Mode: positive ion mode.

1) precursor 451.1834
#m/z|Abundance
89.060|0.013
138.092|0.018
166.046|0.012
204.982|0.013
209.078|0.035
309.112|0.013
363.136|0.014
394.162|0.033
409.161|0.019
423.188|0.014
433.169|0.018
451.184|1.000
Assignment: C23H28N2NaO6+; most likely C23H28N2O6 as [M+Na]+. No structure assigned. This ion alone may not settle the call. Retention 24.7 min.
Assigned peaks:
451.184 precursor
423.188 C22H28N2NaO5+
409.161 C22H26NaO6+
394.162 C21H25NNaO5+
363.136 C21H19N2O4+
309.112 C19H17O4+
138.092 C8H12NO+

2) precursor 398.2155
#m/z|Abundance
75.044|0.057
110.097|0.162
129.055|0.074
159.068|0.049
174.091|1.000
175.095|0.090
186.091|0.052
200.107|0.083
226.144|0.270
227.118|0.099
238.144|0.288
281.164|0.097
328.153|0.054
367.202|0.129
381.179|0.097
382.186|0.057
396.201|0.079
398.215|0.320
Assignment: C23H29N2O4+; most likely C23H28N2O4 as [M+H]+. No structure assigned. What was isolated is the M+1 isotope of that ion. Retention 24.8 min.

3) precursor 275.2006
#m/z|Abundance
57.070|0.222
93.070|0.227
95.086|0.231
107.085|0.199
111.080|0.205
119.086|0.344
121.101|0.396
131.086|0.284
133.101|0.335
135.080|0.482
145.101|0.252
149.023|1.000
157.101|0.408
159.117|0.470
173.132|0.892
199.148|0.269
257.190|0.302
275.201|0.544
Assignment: Composition C18H27O2+; not identified further. Retention 24.8 min.
Assigned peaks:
275.201 precursor
257.190 C18H25O+
199.148 C15H19+
173.132 C13H17+
159.117 C12H15+
157.101 C12H13+
145.101 C11H13+
135.080 C9H11O+
133.101 C10H13+
131.086 C10H11+
121.101 C9H13+
119.086 C9H11+
111.080 C7H11O+
107.085 C8H11+
95.086 C7H11+
93.070 C7H9+
57.070 C4H9+

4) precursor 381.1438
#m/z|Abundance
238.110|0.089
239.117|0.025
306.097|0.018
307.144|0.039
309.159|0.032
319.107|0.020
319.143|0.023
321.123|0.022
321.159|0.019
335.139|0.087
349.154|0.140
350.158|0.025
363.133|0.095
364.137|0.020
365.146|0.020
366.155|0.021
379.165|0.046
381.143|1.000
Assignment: Ion formula probably C21H21N2O5+. Retention 24.6 min.
Assigned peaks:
381.143 precursor
363.133 C21H19N2O4+
335.139 C20H19N2O3+
321.123 C19H17N2O3+
319.143 C20H19N2O2+
319.107 C19H15N2O3+
309.159 C19H21N2O2+
307.144 C19H19N2O2+
239.117 C15H15N2O+
238.110 C15H14N2O+•

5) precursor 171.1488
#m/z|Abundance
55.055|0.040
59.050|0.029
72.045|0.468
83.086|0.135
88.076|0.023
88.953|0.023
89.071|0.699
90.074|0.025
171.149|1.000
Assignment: C9H19N2O+; most likely C9H18N2O as [M+H]+. No structure assigned. Retention 24.6 min.
Ranked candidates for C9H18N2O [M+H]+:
3-Cyclohexyl-1,1-dimethylurea, CN(C)C(=O)NC1CCCCC1: 14%
not listed: 86%
Assigned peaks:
171.149 precursor
89.071 C3H9N2O+
83.086 C6H11+
72.045 C3H6NO+
59.050 C3H7O+
55.055 C4H7+

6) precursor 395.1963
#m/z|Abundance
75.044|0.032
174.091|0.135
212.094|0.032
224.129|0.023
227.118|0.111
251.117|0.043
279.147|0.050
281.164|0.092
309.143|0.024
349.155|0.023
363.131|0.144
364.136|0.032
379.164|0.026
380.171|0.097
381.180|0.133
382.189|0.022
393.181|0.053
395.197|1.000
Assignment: C23H27N2O4+; most likely C23H26N2O4 as [M+H]+. No structure assigned. Retention 24.7 min.
Assigned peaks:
395.197 precursor
382.189 C22H26N2O4+•
381.180 C22H25N2O4+
380.171 C22H24N2O4+•
379.164 C22H23N2O4+
349.155 C21H21N2O3+
281.164 C18H21N2O+
279.147 C15H21NO4+•
251.117 C16H15N2O+
227.118 C14H15N2O+
224.129 C12H18NO3+
212.094 C13H12N2O+•
174.091 C11H12NO+
75.044 C3H7O2+

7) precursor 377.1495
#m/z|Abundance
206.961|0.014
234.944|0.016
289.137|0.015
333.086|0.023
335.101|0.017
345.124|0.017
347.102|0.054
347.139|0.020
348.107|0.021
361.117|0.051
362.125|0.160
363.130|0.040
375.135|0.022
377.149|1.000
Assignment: Ion formula probably C22H21N2O4+. This ion alone may not settle the call. Retention 24.8 min.
Assigned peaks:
377.149 precursor
362.125 C21H18N2O4+•
361.117 C21H17N2O4+
347.139 C21H19N2O3+
347.102 C20H15N2O4+
345.124 C21H17N2O3+
335.101 C19H15N2O4+
333.086 C19H13N2O4+

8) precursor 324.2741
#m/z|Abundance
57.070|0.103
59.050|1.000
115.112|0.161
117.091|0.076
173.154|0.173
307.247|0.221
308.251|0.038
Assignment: C16H38NO5+; most likely C16H34O5 as [M+NH4]+. No structure assigned. Likely class: Organooxygen compounds. Retention 24.7 min.
Ranked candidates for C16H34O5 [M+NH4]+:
CCCCOCC(C)OCC(C)OCC(C)OCC(C)O: 30%
3-[3-[3-(3-butoxypropoxy)propoxy]propoxy]propan-1-ol, CCCCOCCCOCCCOCCCOCCCO: 21%
2-[2-[2-(2-butoxypropoxy)propoxy]propoxy]propan-1-ol, CCCCOC(C)COC(C)COC(C)COC(C)CO: 7%
not listed: 42%
Assigned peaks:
307.247 C16H35O5+
173.154 C10H21O2+
117.091 C6H13O2+
115.112 C7H15O+
59.050 C3H7O+
57.070 C4H9+

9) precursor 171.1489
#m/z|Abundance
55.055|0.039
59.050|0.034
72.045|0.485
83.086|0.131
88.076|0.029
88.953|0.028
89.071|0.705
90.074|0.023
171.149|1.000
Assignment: C9H19N2O+; most likely C9H18N2O as [M+H]+. No structure assigned. Retention 24.7 min.
Ranked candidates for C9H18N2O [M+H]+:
3-Cyclohexyl-1,1-dimethylurea, CN(C)C(=O)NC1CCCCC1: 14%
not listed: 86%
Assigned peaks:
171.149 precursor
89.071 C3H9N2O+
88.076 C4H10NO+
83.086 C6H11+
72.045 C3H6NO+
59.050 C3H7O+
55.055 C4H7+

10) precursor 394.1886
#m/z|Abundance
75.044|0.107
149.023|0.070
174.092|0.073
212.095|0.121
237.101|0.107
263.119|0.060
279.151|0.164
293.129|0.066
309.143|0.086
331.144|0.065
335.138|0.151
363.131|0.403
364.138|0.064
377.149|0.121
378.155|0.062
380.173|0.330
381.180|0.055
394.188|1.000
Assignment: By mass alone: 75.044 C3H7O2+. No confident formula. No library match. Retention 24.8 min.

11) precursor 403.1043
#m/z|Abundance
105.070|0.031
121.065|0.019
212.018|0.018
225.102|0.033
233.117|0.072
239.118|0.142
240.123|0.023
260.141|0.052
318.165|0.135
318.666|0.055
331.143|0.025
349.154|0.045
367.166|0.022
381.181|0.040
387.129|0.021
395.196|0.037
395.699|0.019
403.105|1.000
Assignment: Ion formula probably C21H20KN2O4+. This ion alone may not settle the call. Retention 24.6 min.

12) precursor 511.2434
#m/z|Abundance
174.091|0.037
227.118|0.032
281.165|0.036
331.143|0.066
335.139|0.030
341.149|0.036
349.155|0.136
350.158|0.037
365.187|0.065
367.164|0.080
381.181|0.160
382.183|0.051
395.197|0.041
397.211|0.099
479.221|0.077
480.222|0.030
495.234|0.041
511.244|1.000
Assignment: C28H35N2O7+; most likely C28H34N2O7 as [M+H]+. No structure assigned. Retention 24.7 min.
Assigned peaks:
511.244 precursor
479.221 C27H31N2O6+
397.211 C23H29N2O4+
395.197 C23H27N2O4+
381.181 C22H25N2O4+
367.164 C21H23N2O4+
365.187 C22H25N2O3+
349.155 C21H21N2O3+
341.149 C19H21N2O4+
335.139 C20H19N2O3+
331.143 C21H19N2O2+
281.165 C18H21N2O+
227.118 C14H15N2O+
174.091 C11H12NO+

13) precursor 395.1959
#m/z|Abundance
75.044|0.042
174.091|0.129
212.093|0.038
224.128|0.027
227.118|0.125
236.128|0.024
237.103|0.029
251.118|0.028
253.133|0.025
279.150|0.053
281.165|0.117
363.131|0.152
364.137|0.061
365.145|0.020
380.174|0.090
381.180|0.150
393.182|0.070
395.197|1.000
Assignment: C23H27N2O4+; most likely C23H26N2O4 as [M+H]+. No structure assigned. Retention 24.7 min.
Assigned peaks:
395.197 precursor
381.180 C22H25N2O4+
380.174 C22H24N2O4+•
281.165 C18H21N2O+
279.150 C18H19N2O+
253.133 C16H17N2O+
251.118 C16H15N2O+
237.103 C15H13N2O+
236.128 C13H18NO3+
227.118 C14H15N2O+
224.128 C12H18NO3+
212.093 C13H12N2O+•
174.091 C11H12NO+
75.044 C3H7O2+

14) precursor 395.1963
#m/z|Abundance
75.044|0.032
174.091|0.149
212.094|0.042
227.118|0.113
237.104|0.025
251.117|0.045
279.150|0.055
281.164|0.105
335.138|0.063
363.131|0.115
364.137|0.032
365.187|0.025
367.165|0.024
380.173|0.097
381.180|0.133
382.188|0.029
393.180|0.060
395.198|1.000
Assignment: C23H27N2O4+; most likely C23H26N2O4 as [M+H]+. No structure assigned. Retention 24.8 min.
Assigned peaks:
395.198 precursor
382.188 C22H26N2O4+•
381.180 C22H25N2O4+
380.173 C22H24N2O4+•
367.165 C21H23N2O4+
365.187 C22H25N2O3+
335.138 C20H19N2O3+
281.164 C18H21N2O+
279.150 C18H19N2O+
251.117 C16H15N2O+
237.104 C15H13N2O+
227.118 C14H15N2O+
212.094 C13H12N2O+•
174.091 C11H12NO+
75.044 C3H7O2+

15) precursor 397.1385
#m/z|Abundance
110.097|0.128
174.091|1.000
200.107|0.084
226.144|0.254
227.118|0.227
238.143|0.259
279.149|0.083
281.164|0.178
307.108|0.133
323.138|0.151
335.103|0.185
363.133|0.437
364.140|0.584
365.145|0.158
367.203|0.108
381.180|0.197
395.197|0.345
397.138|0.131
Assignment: Reads as calcium adduct ion (CaC15H28NO7Na+). Retention 24.5 min.

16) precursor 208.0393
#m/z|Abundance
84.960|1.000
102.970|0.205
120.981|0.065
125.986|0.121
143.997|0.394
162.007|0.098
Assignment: Reads as calcium adduct ion (CaC7H10N3O2+). Retention 24.8 min.

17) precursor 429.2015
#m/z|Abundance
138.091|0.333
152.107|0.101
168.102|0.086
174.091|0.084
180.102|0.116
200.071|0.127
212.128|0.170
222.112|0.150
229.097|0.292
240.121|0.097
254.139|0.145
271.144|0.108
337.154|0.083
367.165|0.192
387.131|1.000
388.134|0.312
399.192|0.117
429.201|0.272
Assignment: C23H29N2O6+; most likely C23H28N2O6 as [M+H]+. No structure assigned. Retention 24.7 min.
Assigned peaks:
429.201 precursor
399.192 C22H27N2O5+
367.165 C21H23N2O4+
337.154 C20H21N2O3+
271.144 C16H19N2O2+
254.139 C13H20NO4+
229.097 C13H13N2O2+
222.112 C12H16NO3+
212.128 C11H18NO3+
200.071 C12H10NO2+
180.102 C10H14NO2+
174.091 C11H12NO+
168.102 C9H14NO2+
152.107 C9H14NO+
138.091 C8H12NO+

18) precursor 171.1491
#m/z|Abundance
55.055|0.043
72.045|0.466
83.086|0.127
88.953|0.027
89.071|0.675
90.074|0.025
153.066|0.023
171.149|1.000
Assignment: C9H19N2O+; most likely C9H18N2O as [M+H]+. No structure assigned. Retention 24.8 min.
Ranked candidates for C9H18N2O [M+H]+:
3-Cyclohexyl-1,1-dimethylurea, CN(C)C(=O)NC1CCCCC1: 14%
not listed: 86%
Assigned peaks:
171.149 precursor
89.071 C3H9N2O+
83.086 C6H11+
72.045 C3H6NO+
55.055 C4H7+

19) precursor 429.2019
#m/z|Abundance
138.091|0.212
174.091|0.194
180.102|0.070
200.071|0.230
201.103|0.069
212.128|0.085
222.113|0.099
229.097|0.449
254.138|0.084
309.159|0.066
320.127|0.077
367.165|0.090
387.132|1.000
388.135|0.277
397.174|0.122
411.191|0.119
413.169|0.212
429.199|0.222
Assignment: C23H29N2O6+; most likely C23H28N2O6 as [M+H]+. No structure assigned. Retention 24.7 min.
Assigned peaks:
429.199 precursor
413.169 C22H25N2O6+
411.191 C23H27N2O5+
397.174 C22H25N2O5+
367.165 C21H23N2O4+
320.127 C20H18NO3+
309.159 C19H21N2O2+
254.138 C13H20NO4+
229.097 C13H13N2O2+
222.113 C12H16NO3+
212.128 C11H18NO3+
201.103 C12H13N2O+
200.071 C12H10NO2+
180.102 C10H14NO2+
174.091 C11H12NO+
138.091 C8H12NO+

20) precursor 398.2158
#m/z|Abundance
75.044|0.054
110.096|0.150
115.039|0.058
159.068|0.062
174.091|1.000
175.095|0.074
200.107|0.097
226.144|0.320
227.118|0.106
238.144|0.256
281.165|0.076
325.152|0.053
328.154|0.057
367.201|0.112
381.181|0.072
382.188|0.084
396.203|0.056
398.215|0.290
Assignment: C23H29N2O4+; most likely C23H28N2O4 as [M+H]+. No structure assigned. What was isolated is the M+1 isotope of that ion. Retention 24.8 min.

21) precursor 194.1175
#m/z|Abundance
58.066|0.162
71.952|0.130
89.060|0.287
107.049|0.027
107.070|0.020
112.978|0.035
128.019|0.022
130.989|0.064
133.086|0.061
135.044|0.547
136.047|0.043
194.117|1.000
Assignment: Ion formula probably C11H16NO2+. The call may need more than this one scan. Retention 24.8 min.
Assigned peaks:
194.117 precursor
135.044 C8H7O2+
107.049 C7H7O+
58.066 C3H8N+

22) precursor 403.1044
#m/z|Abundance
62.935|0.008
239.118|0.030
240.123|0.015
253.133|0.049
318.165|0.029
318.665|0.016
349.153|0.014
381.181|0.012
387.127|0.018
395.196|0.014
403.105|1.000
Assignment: Ion formula probably C21H20KN2O4+. This ion alone may not settle the call. Retention 24.5 min.

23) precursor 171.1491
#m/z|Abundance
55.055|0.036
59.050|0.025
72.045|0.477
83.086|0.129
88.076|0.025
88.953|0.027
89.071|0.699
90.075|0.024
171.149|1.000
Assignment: C9H19N2O+; most likely C9H18N2O as [M+H]+. No structure assigned. Retention 24.7 min.
Ranked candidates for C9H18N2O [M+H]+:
3-Cyclohexyl-1,1-dimethylurea, CN(C)C(=O)NC1CCCCC1: 14%
not listed: 86%
Assigned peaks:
171.149 precursor
89.071 C3H9N2O+
83.086 C6H11+
72.045 C3H6NO+
55.055 C4H7+

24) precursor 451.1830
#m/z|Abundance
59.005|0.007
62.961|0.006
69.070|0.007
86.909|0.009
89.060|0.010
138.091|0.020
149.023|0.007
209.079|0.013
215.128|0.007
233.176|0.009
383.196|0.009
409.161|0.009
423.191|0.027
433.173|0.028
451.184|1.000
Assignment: C23H28N2NaO6+; most likely C23H28N2O6 as [M+Na]+. No structure assigned. This ion alone may not settle the call. Retention 24.6 min.
Assigned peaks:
451.184 precursor
433.173 C23H26N2NaO5+
423.191 C22H28N2NaO5+
409.161 C22H26NaO6+
215.128 C11H19O4+
209.079 C9H14NaO4+
149.023 C8H5O3+
138.091 C8H12NO+
69.070 C5H9+

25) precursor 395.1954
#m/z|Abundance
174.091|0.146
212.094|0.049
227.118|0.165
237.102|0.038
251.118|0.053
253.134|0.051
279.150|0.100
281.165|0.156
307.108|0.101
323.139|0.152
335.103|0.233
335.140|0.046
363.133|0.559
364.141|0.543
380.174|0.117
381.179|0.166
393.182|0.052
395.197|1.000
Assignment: C23H27N2O4+; most likely C23H26N2O4 as [M+H]+. No structure assigned. Retention 24.5 min.

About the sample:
Source: Mitragyna speciosa
MS platform: Q Exactive Plus
Sample: method: positive mode, Q Exactive Plus; strain: red vein; material: leaf
Title: Mitragyna speciosa alkaloid fraction from MeOH crude extract
Tags: Natural Product
